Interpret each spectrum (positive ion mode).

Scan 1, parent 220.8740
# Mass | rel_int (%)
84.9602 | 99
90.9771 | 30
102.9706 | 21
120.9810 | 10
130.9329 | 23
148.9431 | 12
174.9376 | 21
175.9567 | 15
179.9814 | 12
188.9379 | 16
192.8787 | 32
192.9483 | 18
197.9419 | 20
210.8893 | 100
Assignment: Likely inorganic or metal-containing ion. RT 38 s.

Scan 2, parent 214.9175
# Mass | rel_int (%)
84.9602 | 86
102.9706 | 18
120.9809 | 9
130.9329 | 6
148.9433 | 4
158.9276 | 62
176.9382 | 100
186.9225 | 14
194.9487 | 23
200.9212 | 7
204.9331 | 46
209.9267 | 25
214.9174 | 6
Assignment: Likely inorganic or metal-containing ion. RT 43 s.

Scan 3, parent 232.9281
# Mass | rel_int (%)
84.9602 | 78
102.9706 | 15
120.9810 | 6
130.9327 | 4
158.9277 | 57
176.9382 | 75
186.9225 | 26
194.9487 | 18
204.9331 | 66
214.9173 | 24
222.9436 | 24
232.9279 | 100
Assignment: Likely inorganic or metal-containing ion. RT 44 s.

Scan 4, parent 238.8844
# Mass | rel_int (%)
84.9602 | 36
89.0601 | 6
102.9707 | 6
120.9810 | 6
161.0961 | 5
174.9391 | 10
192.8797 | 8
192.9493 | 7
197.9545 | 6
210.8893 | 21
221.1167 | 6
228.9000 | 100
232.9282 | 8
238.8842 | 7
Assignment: Likely inorganic or metal-containing ion. A better scan would help confirm this. RT 45 s.

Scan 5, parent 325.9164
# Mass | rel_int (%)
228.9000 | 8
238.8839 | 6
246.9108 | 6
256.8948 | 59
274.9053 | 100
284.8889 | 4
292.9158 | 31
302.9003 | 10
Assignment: Likely inorganic or metal-containing ion. RT 45 s.

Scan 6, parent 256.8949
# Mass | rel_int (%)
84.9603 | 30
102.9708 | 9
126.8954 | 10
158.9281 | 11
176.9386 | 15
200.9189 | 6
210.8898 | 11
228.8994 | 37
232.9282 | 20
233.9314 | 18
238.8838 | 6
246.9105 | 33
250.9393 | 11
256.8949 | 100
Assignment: Likely inorganic or metal-containing ion. RT 45 s.

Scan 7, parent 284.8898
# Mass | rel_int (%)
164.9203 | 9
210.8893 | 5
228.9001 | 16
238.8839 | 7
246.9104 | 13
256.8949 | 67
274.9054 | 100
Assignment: Likely inorganic or metal-containing ion. RT 46 s.

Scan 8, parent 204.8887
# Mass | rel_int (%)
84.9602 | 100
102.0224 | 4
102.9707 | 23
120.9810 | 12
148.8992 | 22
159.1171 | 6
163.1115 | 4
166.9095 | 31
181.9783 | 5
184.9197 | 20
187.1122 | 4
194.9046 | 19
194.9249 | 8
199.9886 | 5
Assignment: Likely inorganic or metal-containing ion. RT 46 s.

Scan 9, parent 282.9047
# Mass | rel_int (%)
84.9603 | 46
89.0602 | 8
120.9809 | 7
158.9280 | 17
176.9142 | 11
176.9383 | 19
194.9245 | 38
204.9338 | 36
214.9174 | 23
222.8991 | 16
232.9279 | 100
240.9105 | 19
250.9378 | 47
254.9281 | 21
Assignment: Likely inorganic or metal-containing ion. RT 47 s.

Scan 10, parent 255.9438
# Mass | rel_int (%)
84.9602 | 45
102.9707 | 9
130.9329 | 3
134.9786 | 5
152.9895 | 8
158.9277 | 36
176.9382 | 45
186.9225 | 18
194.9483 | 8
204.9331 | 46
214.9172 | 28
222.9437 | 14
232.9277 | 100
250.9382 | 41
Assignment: Likely inorganic or metal-containing ion. RT 48 s.

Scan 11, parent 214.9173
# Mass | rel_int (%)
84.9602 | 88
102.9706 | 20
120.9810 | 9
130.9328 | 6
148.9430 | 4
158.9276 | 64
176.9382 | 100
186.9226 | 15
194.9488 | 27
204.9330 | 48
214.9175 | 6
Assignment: Likely inorganic or metal-containing ion. RT 49 s.

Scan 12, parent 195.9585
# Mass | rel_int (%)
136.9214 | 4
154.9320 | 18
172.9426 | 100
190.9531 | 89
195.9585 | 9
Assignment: Likely inorganic or metal-containing ion. RT 49 s.

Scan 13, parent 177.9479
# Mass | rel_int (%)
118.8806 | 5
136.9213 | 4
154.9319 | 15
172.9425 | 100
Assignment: Likely inorganic or metal-containing ion. RT 49 s.

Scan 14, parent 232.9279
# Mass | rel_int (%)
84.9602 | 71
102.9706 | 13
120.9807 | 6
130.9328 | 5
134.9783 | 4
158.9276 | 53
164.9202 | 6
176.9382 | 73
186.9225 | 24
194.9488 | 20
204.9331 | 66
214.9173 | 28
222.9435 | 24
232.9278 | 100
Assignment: Likely inorganic or metal-containing ion. RT 49 s.

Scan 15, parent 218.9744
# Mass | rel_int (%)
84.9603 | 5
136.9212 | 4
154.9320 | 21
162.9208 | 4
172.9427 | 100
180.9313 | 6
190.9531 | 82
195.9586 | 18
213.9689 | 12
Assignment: Likely inorganic or metal-containing ion. RT 50 s.

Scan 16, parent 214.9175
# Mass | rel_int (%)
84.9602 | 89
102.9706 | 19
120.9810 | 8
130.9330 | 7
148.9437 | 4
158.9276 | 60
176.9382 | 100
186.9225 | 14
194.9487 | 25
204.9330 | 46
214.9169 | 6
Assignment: Likely inorganic or metal-containing ion. RT 54 s.

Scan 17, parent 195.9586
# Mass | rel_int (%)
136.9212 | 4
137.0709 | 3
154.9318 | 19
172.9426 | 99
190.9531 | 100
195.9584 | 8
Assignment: Likely inorganic or metal-containing ion. RT 54 s.

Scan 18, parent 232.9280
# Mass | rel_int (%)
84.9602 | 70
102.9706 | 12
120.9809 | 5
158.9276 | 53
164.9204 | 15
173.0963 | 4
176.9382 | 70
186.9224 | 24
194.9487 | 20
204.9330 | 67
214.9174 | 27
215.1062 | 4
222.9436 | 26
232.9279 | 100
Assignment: Likely inorganic or metal-containing ion. RT 55 s.

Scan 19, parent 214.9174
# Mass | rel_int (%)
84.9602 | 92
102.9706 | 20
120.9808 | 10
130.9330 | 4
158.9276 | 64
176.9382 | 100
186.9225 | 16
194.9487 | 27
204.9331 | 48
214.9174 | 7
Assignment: Likely inorganic or metal-containing ion. RT 59 s.

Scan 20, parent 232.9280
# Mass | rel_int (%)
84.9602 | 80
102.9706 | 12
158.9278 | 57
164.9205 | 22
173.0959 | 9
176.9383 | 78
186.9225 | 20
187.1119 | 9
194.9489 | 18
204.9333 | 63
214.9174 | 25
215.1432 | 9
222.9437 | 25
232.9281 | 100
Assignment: Likely inorganic or metal-containing ion. RT 60 s.

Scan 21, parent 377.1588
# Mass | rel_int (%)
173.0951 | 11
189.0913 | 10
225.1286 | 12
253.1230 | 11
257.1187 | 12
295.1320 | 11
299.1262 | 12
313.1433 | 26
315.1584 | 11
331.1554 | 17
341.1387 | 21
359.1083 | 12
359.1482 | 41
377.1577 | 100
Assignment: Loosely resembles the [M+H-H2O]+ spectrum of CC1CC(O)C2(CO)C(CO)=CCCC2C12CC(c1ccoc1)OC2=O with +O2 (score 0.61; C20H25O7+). Mass differences fit 2 H2O to 341.1387, CH2O2 to 331.1554, CH2O2 + H2O to 313.1433. RT 301 s.

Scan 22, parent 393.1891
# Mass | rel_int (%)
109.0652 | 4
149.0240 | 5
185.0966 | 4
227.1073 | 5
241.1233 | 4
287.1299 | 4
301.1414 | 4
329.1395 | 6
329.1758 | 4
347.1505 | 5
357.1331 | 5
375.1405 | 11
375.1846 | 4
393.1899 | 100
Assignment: Fragments with one fitting formula: 109.0652 C7H9O+. RT 311 s.

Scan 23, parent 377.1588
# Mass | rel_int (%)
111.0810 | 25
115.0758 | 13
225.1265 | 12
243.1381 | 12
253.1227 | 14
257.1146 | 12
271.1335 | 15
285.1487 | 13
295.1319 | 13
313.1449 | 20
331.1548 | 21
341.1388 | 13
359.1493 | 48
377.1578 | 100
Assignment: Mass differences fit H2O to 359.1493, 2 H2O to 341.1388, CH2O2 to 331.1548, CH2O2 + H2O to 313.1449. Fragments with one fitting formula: 115.0758 C6H11O2+, 111.0810 C7H11O+. RT 314 s.

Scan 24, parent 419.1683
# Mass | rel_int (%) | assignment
123.0808 | 7 | C8H11O+
149.0956 | 6 | C10H13O+
151.0755 | 7 | C9H11O2+
171.1158 | 6 | 
219.0993 | 6 | 
225.1265 | 7 | 
249.1274 | 7 | C18H17O+
281.1194 | 7 | C18H17O3+
299.1653 | 7 | C19H23O3+
309.1486 | 8 | C20H21O3+
337.1431 | 8 | C21H21O4+
383.1459 | 9 | 
401.1595 | 19 | C22H25O7+
419.1691 | 100 | precursor
Assignment: Ion formula probably C22H27O8+. A better scan would help confirm this. RT 320 s.

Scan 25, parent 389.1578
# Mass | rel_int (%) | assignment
135.0815 | 5 | C9H11O+
223.1121 | 5 | C16H15O+
237.1272 | 5 | C17H17O+
297.1486 | 7 | C19H21O3+
307.1708 | 6 | 
325.1457 | 5 | C20H21O4+
329.1384 | 5 | C19H21O5+
335.1651 | 5 | 
343.1189 | 5 | C19H19O6+
343.1556 | 6 | C20H23O5+
353.1364 | 5 | 
371.1473 | 18 | 
371.1877 | 9 | 
389.1581 | 100 | precursor
Assignment: Ion formula C21H25O7+; adduct and structure open. A better scan would help confirm this. RT 320 s.

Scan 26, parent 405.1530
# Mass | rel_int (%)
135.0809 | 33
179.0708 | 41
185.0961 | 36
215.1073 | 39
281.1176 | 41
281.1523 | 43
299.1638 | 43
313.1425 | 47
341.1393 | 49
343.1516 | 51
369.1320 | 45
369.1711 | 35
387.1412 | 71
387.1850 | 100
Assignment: Mass differences fit 2 H2O to 369.1320, CH2O2 + H2O to 341.1393. Fragments with one fitting formula: 135.0809 C9H11O+. RT 320 s.

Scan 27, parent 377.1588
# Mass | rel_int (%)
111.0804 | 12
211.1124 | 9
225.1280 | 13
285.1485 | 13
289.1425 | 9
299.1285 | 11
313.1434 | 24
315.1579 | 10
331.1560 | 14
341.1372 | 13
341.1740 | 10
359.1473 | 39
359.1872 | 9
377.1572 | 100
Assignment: Mass differences fit CH2O2 + H2O to 313.1434. RT 325 s.

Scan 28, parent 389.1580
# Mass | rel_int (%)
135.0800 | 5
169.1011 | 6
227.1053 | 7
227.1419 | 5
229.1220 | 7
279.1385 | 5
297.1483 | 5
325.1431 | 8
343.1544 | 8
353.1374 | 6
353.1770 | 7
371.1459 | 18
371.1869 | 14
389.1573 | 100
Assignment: Mass differences fit 2 H2O to 353.1374, CH2O2 to 343.1544, CH2O2 + H2O to 325.1431, C6H10O5 to 227.1053. Fragments with one fitting formula: 169.1011 C13H13+. RT 329 s.

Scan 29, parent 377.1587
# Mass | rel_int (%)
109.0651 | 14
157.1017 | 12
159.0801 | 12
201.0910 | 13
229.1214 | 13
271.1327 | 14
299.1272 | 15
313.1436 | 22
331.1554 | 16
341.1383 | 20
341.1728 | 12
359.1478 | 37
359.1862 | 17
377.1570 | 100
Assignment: Mass differences fit 2 H2O to 341.1383, CH2O2 to 331.1554, CH2O2 + H2O to 313.1436. Fragments with one fitting formula: 157.1017 C12H13+, 109.0651 C7H9O+. RT 331 s.

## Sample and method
Source given for the study: environmental samples
Acquired on: Q Exactive
Preparation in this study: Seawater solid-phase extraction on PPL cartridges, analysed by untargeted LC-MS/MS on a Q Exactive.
Extract: PPL solid-phase extraction
Material: coastal sea water DOM
Data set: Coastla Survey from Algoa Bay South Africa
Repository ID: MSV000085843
